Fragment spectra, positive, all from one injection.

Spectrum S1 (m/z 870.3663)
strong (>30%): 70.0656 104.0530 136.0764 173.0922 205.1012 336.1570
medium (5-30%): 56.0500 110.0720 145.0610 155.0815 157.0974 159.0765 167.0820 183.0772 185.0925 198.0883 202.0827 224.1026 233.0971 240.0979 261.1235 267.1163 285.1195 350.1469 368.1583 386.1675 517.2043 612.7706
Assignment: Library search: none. Formula: undetermined. Fragments with one fitting formula: 173.0922 C7H13N2O3+, 167.0820 C8H11N2O2+, 159.0765 C6H11N2O3+, 157.0974 C7H13N2O2+, 155.0815 C7H11N2O2+, 145.0610 C5H9N2O3+, 136.0764 C8H10NO+, 70.0656 C4H8N+, 56.0500 C3H6N+. Often a marker: 136.0764 (tyrosine immonium), 70.0656 (proline immonium); isomers are possible. tR 2.3 min.

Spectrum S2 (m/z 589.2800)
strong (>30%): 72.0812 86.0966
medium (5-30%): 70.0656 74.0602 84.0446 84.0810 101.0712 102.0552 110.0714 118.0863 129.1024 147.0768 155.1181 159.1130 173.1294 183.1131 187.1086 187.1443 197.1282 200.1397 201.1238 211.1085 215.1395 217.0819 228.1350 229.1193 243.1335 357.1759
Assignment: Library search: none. Formula: undetermined. Fragments with one fitting formula: 159.1130 C7H15N2O2+, 155.1181 C8H15N2O+, 147.0768 C5H11N2O3+, 118.0863 C5H12NO2+, 110.0714 C5H8N3+, 102.0552 C4H8NO2+, 101.0712 C4H9N2O+, 86.0966 C5H12N+, 84.0810 C5H10N+, 84.0446 C4H6NO+, 74.0602 C3H8NO+, 72.0812 C4H10N+, 70.0656 C4H8N+. Often a marker: 86.0966 (leucine or isoleucine immonium), 84.0810 (lysine or pipecolate immonium), 84.0446 (glutamate or glutamine fragment); isomers are possible. tR 2.3 min.

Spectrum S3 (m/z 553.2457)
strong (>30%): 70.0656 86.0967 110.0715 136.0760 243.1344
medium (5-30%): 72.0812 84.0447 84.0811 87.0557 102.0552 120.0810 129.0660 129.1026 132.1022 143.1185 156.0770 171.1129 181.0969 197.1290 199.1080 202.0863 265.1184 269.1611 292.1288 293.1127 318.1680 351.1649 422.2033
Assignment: Ion C24H37N6O7S+, likely [M+H]+ of C24H36N6O7S; structure open. A better scan would help confirm this. tR 2.3 min.
Structure candidates for C24H36N6O7S [M+H]+, most likely first: CSCCC(NC(=O)C(CCC(N)=O)NC(=O)C(CCC(N)=O)NC(=O)C(N)Cc1ccccc1)C(=O)O (in silico) 15%; not listed 85%
Assigned peaks: 70.0656 C4H8N+; 72.0812 C4H10N+; 84.0447 C4H6NO+; 84.0811 C5H10N+; 86.0967 C5H12N+; 87.0557 C3H7N2O+; 102.0552 C4H8NO2+; 110.0715 C5H8N3+; 120.0810 C8H10N+; 129.0660 C5H9N2O2+; 132.1022 C6H14NO2+; 136.0760 C8H10NO+; 143.1185 C7H15N2O+; 156.0770 C6H10N3O2+; 171.1129 C8H15N2O2+; 181.0969 C9H13N2O2+; 197.1290 C10H17N2O2+; 199.1080 C9H15N2O3+; 202.0863 C12H12NO2+; 243.1344 C11H19N2O4+; 265.1184 C13H17N2O4+; 269.1611 C12H21N4O3+; 292.1288 C14H18N3O4+; 293.1127 C14H17N2O5+

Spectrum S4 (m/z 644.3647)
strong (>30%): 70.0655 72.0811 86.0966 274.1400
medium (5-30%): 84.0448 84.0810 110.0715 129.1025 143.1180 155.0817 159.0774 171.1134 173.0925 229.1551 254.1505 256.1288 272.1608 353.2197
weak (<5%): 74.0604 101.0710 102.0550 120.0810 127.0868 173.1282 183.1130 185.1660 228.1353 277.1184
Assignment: Best ion formula, uncertain: C28H50N7O10+. The call may need more than this one scan. tR 2.2 min.
Assigned peaks: 70.0655 C4H8N+; 72.0811 C4H10N+; 74.0604 C3H8NO+; 84.0448 C4H6NO+; 84.0810 C5H10N+; 86.0966 C5H12N+; 101.0710 C4H9N2O+; 102.0550 C4H8NO2+; 110.0715 C5H8N3+; 120.0810 C8H10N+; 127.0868 C6H11N2O+; 143.1180 C7H15N2O+; 155.0817 C7H11N2O2+; 159.0774 C6H11N2O3+; 171.1134 C8H15N2O2+; 173.0925 C7H13N2O3+; 228.1353 C10H18N3O3+; 229.1551 C11H21N2O3+; 254.1505 C12H20N3O3+; 256.1288 C11H18N3O4+; 272.1608 C12H22N3O4+; 274.1400 C11H20N3O5+; 353.2197 C17H29N4O4+

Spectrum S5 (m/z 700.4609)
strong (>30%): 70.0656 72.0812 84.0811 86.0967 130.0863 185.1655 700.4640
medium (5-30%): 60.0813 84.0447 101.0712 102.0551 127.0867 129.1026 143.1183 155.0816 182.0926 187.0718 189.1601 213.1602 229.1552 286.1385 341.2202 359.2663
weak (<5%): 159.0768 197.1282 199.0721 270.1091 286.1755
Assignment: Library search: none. Formula: undetermined. Fragments with one fitting formula: 155.0816 C7H11N2O2+, 143.1183 C7H15N2O+, 130.0863 C6H12NO2+, 127.0867 C6H11N2O+, 102.0551 C4H8NO2+, 101.0712 C4H9N2O+, 86.0967 C5H12N+, 84.0811 C5H10N+, 84.0447 C4H6NO+, 72.0812 C4H10N+, 70.0656 C4H8N+, 60.0813 C3H10N+. Often a marker: 86.0967 (leucine or isoleucine immonium), 84.0811 (lysine or pipecolate immonium), 70.0656 (proline immonium); isomers are possible. tR 2.2 min.

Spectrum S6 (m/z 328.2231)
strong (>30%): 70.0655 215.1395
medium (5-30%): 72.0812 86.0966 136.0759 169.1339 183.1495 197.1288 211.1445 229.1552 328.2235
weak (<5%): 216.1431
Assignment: [M+H]+ of C16H29N3O4; a weak lead is CCC(C)C(NC(=O)C1CCCN1C(=O)C(N)C(C)C)C(=O)O or something close to it. tR 2.3 min.
Structure candidates for C16H29N3O4 [M+H]+, most likely first: Ile-Pro-Val, CCC(C)C(N)C(=O)N1CCCC1C(=O)NC(C(=O)O)C(C)C 28%; Leu-Pro-Val, CC(C)CC(N)C(=O)N1CCCC1C(=O)NC(C(=O)O)C(C)C 10%; CCC(C)C(NC(=O)C1CCCN1C(=O)C(N)C(C)C)C(=O)O 3%; not listed 59%
Assigned peaks: 70.0655 C4H8N+; 72.0812 C4H10N+; 86.0966 C5H12N+; 136.0759 C8H10NO+; 169.1339 C9H17N2O+; 183.1495 C10H19N2O+; 197.1288 C10H17N2O2+; 211.1445 C11H19N2O2+; 215.1395 C10H19N2O3+; 229.1552 C11H21N2O3+ (loss of C5H9NO); 328.2235 C16H30N3O4+ (precursor)

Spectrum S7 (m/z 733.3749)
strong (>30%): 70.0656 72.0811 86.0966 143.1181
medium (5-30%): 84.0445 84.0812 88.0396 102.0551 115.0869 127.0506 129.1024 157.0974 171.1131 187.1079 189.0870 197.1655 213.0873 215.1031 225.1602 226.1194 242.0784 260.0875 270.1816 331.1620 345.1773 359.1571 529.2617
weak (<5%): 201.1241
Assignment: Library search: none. Formula: undetermined. Fragments with one fitting formula: 171.1131 C8H15N2O2+, 157.0974 C7H13N2O2+, 143.1181 C7H15N2O+, 127.0506 C5H7N2O2+, 115.0869 C5H11N2O+, 102.0551 C4H8NO2+, 88.0396 C3H6NO2+, 86.0966 C5H12N+, 84.0812 C5H10N+, 84.0445 C4H6NO+, 72.0811 C4H10N+, 70.0656 C4H8N+. Often a marker: 86.0966 (leucine or isoleucine immonium), 70.0656 (proline immonium); isomers are possible. tR 2.3 min.

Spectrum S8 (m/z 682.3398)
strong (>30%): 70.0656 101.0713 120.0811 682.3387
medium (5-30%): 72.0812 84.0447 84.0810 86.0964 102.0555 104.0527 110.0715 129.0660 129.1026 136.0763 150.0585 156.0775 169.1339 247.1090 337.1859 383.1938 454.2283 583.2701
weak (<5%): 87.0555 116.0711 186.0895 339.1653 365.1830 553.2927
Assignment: Ion C28H49N7NaO11+, likely [M+Na]+ of C28H49N7O11; structure open. Likely class: Carboxylic acids and derivatives. Another ion of the same compound would help confirm this. tR 2.3 min.
Assigned peaks: 70.0656 C4H8N+; 72.0812 C4H10N+; 84.0447 C4H6NO+; 84.0810 C5H10N+; 86.0964 C5H12N+; 87.0555 C3H7N2O+; 101.0713 C4H9N2O+; 102.0555 C4H8NO2+; 110.0715 C5H8N3+; 116.0711 C5H10NO2+; 120.0811 C8H10N+; 129.0660 C5H9N2O2+; 136.0763 C8H10NO+; 156.0775 C6H10N3O2+; 169.1339 C9H17N2O+; 186.0895 C10H13NNaO+; 583.2701 C23H40N6NaO10+ (loss of C5H9NO); 682.3387 C28H49N7NaO11+ (precursor)

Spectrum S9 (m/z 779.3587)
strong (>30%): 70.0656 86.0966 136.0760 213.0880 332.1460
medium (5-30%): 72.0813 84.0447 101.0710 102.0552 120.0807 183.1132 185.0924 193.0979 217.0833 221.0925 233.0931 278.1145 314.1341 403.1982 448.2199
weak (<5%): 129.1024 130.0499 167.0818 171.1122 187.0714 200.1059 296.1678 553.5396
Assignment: Ion C34H51N8O13+, likely [M+H]+ of C34H50N8O13; structure open. tR 2.3 min.
Assigned peaks: 70.0656 C4H8N+; 72.0813 C4H10N+; 84.0447 C4H6NO+; 86.0966 C5H12N+; 101.0710 C4H9N2O+; 102.0552 C4H8NO2+; 120.0807 C8H10N+; 130.0499 C5H8NO3+; 136.0760 C8H10NO+; 167.0818 C8H11N2O2+; 183.1132 C9H15N2O2+; 185.0924 C8H13N2O3+; 187.0714 C7H11N2O4+; 193.0979 C10H13N2O2+; 217.0833 C9H9N6O+; 221.0925 C11H13N2O3+; 233.0931 C12H13N2O3+; 314.1341 C13H20N3O6+

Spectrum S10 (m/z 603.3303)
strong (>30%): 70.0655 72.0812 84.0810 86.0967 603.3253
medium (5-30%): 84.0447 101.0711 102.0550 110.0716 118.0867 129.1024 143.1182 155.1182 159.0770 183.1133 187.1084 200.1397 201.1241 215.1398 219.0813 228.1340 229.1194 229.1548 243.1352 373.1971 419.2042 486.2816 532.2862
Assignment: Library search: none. Formula: undetermined. Fragments with one fitting formula: 159.0770 C6H11N2O3+, 155.1182 C8H15N2O+, 143.1182 C7H15N2O+, 118.0867 C5H12NO2+, 110.0716 C5H8N3+, 102.0550 C4H8NO2+, 101.0711 C4H9N2O+, 86.0967 C5H12N+, 84.0810 C5H10N+, 84.0447 C4H6NO+, 72.0812 C4H10N+, 70.0655 C4H8N+. Often a marker: 86.0967 (leucine or isoleucine immonium), 84.0810 (lysine or pipecolate immonium), 84.0447 (glutamate or glutamine fragment); isomers are possible. tR 2.2 min.

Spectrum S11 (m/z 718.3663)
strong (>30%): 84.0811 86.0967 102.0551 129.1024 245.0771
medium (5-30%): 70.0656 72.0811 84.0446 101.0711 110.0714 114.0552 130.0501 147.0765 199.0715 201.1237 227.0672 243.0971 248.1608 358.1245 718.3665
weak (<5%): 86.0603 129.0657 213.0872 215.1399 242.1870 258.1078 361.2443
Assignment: Best ion formula, uncertain: C30H52N7O13+. tR 2.2 min.
Structure candidates for C30H51N7O13 [M+H]+, most likely first: CCC(C)C(NC(=O)C(CC(=O)O)NC(=O)C(CCC(=O)O)NC(=O)C(C)NC(C)=O)C(=O)NC(CCCCN)C(=O)NC(C(=O)O)C(C)O (in silico) 11%; not listed 89%
Assigned peaks: 70.0656 C4H8N+; 72.0811 C4H10N+; 84.0446 C4H6NO+; 84.0811 C5H10N+; 86.0967 C5H12N+; 101.0711 C4H9N2O+; 102.0551 C4H8NO2+; 110.0714 C5H8N3+; 114.0552 C5H8NO2+; 130.0501 C5H8NO3+; 147.0765 C5H11N2O3+; 199.0715 C8H11N2O4+; 201.1237 C9H17N2O3+; 213.0872 C9H13N2O4+; 242.1870 C12H24N3O2+; 243.0971 C10H15N2O5+; 245.0771 C9H13N2O6+; 248.1608 C10H22N3O4+; 718.3665 C30H52N7O13+ (precursor)

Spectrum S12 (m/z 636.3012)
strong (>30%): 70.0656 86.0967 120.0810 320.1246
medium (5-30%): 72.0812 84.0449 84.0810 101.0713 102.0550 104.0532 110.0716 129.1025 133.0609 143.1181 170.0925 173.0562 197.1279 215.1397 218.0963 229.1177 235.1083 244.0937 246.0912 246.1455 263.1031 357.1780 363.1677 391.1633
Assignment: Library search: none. Formula: undetermined. Fragments with one fitting formula: 173.0562 C6H9N2O4+, 170.0925 C7H12N3O2+, 143.1181 C7H15N2O+, 120.0810 C8H10N+, 110.0716 C5H8N3+, 102.0550 C4H8NO2+, 101.0713 C4H9N2O+, 86.0967 C5H12N+, 84.0810 C5H10N+, 84.0449 C4H6NO+, 72.0812 C4H10N+, 70.0656 C4H8N+. Often a marker: 120.0810 (phenylalanine immonium), 110.0716 (histidine immonium), 86.0967 (leucine or isoleucine immonium); isomers are possible. tR 2.3 min.

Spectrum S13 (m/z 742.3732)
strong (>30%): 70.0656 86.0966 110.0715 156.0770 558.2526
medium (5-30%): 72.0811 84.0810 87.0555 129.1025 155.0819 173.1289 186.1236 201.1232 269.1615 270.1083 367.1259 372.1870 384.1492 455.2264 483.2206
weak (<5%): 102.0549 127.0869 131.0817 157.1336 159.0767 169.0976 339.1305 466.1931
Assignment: Ion C31H52N9O12+, likely [M+H]+ of C31H51N9O12; structure open. A better scan would help confirm this. tR 2.3 min.
Assigned peaks: 70.0656 C4H8N+; 72.0811 C4H10N+; 84.0810 C5H10N+; 86.0966 C5H12N+; 87.0555 C3H7N2O+; 110.0715 C5H8N3+; 127.0869 C6H11N2O+; 131.0817 C5H11N2O2+; 155.0819 C7H11N2O2+; 156.0770 C6H10N3O2+; 157.1336 C8H17N2O+; 159.0767 C6H11N2O3+; 169.0976 C8H13N2O2+; 173.1289 C8H17N2O2+; 186.1236 C8H16N3O2+; 201.1232 C9H17N2O3+; 269.1615 C12H21N4O3+; 270.1083 C11H16N3O5+; 558.2526 C22H36N7O10+

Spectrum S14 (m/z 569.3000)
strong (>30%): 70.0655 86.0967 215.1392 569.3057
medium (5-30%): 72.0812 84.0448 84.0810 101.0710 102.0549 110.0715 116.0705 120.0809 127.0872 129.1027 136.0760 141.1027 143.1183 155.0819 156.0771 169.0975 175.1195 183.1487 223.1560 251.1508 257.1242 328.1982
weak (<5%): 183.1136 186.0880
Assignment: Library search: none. Formula: undetermined. Fragments with one fitting formula: 169.0975 C8H13N2O2+, 156.0771 C6H10N3O2+, 155.0819 C7H11N2O2+, 143.1183 C7H15N2O+, 141.1027 C7H13N2O+, 136.0760 C8H10NO+, 127.0872 C6H11N2O+, 120.0809 C8H10N+, 116.0705 C5H10NO2+, 110.0715 C5H8N3+, 102.0549 C4H8NO2+, 101.0710 C4H9N2O+, 86.0967 C5H12N+, 84.0810 C5H10N+, 84.0448 C4H6NO+, 72.0812 C4H10N+, 70.0655 C4H8N+. Often a marker: 110.0715 (histidine immonium), 86.0967 (leucine or isoleucine immonium), 70.0655 (proline immonium); isomers are possible. tR 2.2 min.

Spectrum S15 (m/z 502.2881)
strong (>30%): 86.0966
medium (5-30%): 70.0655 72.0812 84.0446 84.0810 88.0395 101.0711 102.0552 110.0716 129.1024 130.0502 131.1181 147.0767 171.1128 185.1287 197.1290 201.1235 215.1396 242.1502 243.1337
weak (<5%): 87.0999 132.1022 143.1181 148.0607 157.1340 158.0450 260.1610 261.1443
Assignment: Best ion formula, uncertain: C22H40N5O8+. tR 2.3 min.
Assigned peaks: 70.0655 C4H8N+; 72.0812 C4H10N+; 84.0446 C4H6NO+; 84.0810 C5H10N+; 86.0966 C5H12N+; 88.0395 C3H6NO2+; 101.0711 C4H9N2O+; 102.0552 C4H8NO2+; 110.0716 C5H8N3+; 130.0502 C5H8NO3+; 131.1181 C6H15N2O+; 132.1022 C6H14NO2+; 143.1181 C7H15N2O+; 147.0767 C5H11N2O3+; 148.0607 C5H10NO4+; 157.1340 C8H17N2O+; 171.1128 C8H15N2O2+; 185.1287 C9H17N2O2+; 197.1290 C10H17N2O2+; 201.1235 C9H17N2O3+; 215.1396 C10H19N2O3+; 242.1502 C11H20N3O3+; 243.1337 C11H19N2O4+; 260.1610 C11H22N3O4+; 261.1443 C11H21N2O5+

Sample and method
Species: Mus musculus
Mass spectrometer: Q Exactive
Study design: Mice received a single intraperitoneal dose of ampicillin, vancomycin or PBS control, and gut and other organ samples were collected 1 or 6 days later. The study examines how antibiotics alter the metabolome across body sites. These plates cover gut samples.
This injection: material: duodenum; method: reverse phase C18, positive ESI, Q Exactive; extract: methanol-water (1:1)
Study: ABX 3D Mouse Plates 1-16
Keywords: 3DMouse
Accession: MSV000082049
